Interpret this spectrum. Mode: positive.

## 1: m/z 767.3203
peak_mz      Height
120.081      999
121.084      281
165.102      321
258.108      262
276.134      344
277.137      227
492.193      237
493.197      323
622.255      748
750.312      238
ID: Assigned ions: 276.134 C14H18N3O3+, 258.108 C10H16N3O5+, 165.102 C9H13N2O+, 120.081 C8H10N+. Tentatively NC(=O)CCC(NC(=O)C(CCC(=O)O)NC(=O)C(CCC(=O)O)NC(=O)C(CO)NC(=O)C(CCC(N)=O)NC(=O)C(N)Cc1ccccc1)C(=O)O or a related isomer (C32H46N8O14, [M+H]+). Confidence 0.52. Retention time: 129 s.
Possible structures for C32H46N8O14 [M+H]+ (probability): NC(=O)CCC(NC(=O)C(CCC(=O)O)NC(=O)C(CCC(=O)O)NC(=O)C(CO)NC(=O)C(CCC(N)=O)NC(=O)C(N)Cc1ccccc1)C(=O)O, p=0.40 | not listed, p=0.60

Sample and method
Source: Escherichia coli
Mass spectrometer: Orbitrap Fusion Lumos
Preparation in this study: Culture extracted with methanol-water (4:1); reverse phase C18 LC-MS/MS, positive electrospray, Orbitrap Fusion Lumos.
This injection: treatment: untreated; bile acid set: unconjugated (CD); material: bacterial culture; genotype: expressing Bifidobacterium bile salt hydrolase; extract: methanol-water (4:1); strain: BL21(DE3); method: C18 reverse phase, positive ESI, Orbitrap Fusion Lumos
Data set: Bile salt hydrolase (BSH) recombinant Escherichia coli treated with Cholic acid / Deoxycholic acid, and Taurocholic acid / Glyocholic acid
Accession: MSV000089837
